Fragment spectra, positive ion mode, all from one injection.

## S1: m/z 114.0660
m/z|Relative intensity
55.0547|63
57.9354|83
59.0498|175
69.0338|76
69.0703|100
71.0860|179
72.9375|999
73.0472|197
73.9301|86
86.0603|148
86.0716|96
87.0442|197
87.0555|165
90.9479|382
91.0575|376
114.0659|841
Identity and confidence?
Best ion formula, uncertain: C4H8N3O+. The call may need more than this one scan. Some main peaks are unassigned, so the spectrum may be mixed. The spectrum may be mixed. Eluted at 458 s. CE 30.

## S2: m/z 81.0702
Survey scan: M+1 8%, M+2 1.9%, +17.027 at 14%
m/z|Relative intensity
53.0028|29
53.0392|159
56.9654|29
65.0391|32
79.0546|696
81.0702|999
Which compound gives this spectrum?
Losses from the precursor: C2H4 to 53.0392. Small ions: 79.0546 C6H7+. Eluted at 457 s. CE 30.

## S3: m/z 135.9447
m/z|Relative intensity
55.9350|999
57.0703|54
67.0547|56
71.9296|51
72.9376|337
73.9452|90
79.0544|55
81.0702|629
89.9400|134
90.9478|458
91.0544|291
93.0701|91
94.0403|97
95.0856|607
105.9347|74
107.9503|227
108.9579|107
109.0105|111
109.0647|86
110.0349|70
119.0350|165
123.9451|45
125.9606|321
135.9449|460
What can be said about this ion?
Likely inorganic or metal-containing ion. Confidence 0.80. The spectrum may be mixed. Eluted at 457 s. CE 30.

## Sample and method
Organism or sample type: Homo sapiens
This injection: method: positive mode, HSS T3 reversed phase; material: colorectal cancer cells; genotype: SIRT3 knockdown (shSIRT3); treatment: nicotinamide 10 mM for 6 h, then pyruvate deprivation; time: 72 h pyruvate deprivation; strain: RKO
Data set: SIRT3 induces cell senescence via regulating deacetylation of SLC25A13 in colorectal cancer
